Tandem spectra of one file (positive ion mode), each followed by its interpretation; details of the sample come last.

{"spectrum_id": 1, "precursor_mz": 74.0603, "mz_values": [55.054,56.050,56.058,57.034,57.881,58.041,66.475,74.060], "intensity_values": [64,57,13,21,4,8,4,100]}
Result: Ion C3H8NO+, likely [M+H]+ of C3H7NO; structure open. Estimated probability 0.89. The spectrum may be mixed. Retention 14.8 min. Energy setting: 35.
Ranked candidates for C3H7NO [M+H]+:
Aminoacetone, CC(=O)CN 0.23
Propanamide, CCC(N)=O 0.04
3-Aminopropanal, NCCC=O 0.03
something else 0.70
Fragment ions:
74.060 precursor
57.034 C3H5O+ (NH3 lost)
56.050 C3H6N+ (H2O lost)

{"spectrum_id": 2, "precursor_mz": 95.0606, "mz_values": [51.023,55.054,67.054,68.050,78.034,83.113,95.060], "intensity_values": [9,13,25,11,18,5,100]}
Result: Ion C5H7N2+, likely [M+H]+ of C5H6N2; structure open. Estimated probability 0.79. The spectrum may be mixed. Retention 14.8 min. Energy setting: 35.
Ranked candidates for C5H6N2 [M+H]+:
2-methylpyrazine, Cc1cnccn1 0.17
3-Pyridinamine, Nc1cccnc1 0.04
something else 0.79
Fragment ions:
95.060 precursor
78.034 C5H4N+ (NH3 lost)
68.050 C4H6N+ (HCN lost)
55.054 C4H7+ (CN2 lost)
51.023 C4H3+ (CH4N2 lost)

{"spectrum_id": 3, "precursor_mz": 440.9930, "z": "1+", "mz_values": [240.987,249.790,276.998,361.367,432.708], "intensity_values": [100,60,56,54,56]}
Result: Likely inorganic or metal-containing ion. Estimated probability 0.65. Retention 14.8 min. Energy setting: 35.

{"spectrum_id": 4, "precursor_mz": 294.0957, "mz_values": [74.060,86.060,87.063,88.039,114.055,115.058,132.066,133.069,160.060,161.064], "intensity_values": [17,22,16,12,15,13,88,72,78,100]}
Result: By mass alone: 160.060 C6H10NO4+, 132.066 C5H10NO3+, 114.055 C5H8NO2+, 88.039 C3H6NO2+, 86.060 C4H8NO+, 74.060 C3H8NO+. No confident formula. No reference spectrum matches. The spectrum may be mixed. Retention 14.9 min. Energy setting: 35.

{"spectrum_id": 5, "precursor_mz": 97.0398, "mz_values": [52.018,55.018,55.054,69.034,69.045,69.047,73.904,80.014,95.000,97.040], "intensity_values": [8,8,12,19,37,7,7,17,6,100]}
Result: Best ion formula, uncertain: C4H5N2O+. May be an in-source fragment. Estimated probability 0.81. The spectrum may be mixed. Retention 14.9 min. Energy setting: 35.
Fragment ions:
97.040 precursor
80.014 C4H2NO+ (NH3 lost)
69.045 C3H5N2+ (CO lost)
55.018 C3H3O+ (CH2N2 lost)
52.018 C3H2N+ (CH3NO lost)

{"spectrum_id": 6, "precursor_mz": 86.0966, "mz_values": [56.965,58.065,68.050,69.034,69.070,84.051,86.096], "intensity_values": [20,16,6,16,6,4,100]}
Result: Best ion formula, uncertain: C5H12N+. The call may need more than this one scan. The spectrum may be mixed. Retention 14.9 min. Energy setting: 35.

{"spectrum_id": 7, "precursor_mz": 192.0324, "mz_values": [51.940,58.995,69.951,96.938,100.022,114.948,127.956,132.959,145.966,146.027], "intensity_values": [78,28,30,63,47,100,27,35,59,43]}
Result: Probably not a sample metabolite as such: chromium adduct ion, CrC4H14NO4+. Estimated probability 0.53. The spectrum may be mixed. Retention 14.9 min. Energy setting: 35.

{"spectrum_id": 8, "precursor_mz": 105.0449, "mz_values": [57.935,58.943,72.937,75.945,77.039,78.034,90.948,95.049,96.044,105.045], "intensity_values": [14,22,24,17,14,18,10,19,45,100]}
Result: Precursor loses HCN to 78.034. By mass alone: 78.034 C5H4N+, 77.039 C6H5+. No confident formula. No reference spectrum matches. The spectrum may be mixed. Retention 14.9 min. Energy setting: 35.

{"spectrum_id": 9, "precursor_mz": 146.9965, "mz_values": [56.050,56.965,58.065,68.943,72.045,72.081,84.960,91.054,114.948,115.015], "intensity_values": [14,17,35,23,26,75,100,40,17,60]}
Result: No confident formula. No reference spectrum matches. The spectrum may be mixed. Retention 15.0 min. Energy setting: 35.

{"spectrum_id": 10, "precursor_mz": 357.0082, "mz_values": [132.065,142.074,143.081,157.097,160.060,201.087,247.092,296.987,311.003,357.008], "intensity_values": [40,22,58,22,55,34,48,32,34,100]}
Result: Precursor loses CH2O2 to 311.003, C2H4O2 to 296.987. By mass alone: 143.081 C6H11N2O2+, 132.065 C5H10NO3+. No confident formula. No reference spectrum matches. Retention 15.0 min. Energy setting: 35.

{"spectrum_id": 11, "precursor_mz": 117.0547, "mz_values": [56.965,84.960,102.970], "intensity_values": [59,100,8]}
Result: Best ion formula, uncertain: C5H9O3+. The call may need more than this one scan. Some main peaks are unassigned, so the spectrum may be mixed. The spectrum may be mixed. Retention 15.0 min. Energy setting: 35.

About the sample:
Acquired on: Thermo Orbitrap ID-X tribrid
Sample metadata: run type: pooled QC; chromatography: Reversed phase; Thermo Accucore C18 (100 2.1mm, 2.6um); material: Blood (plasma)
Dataset: Metabolomics of COVID patients
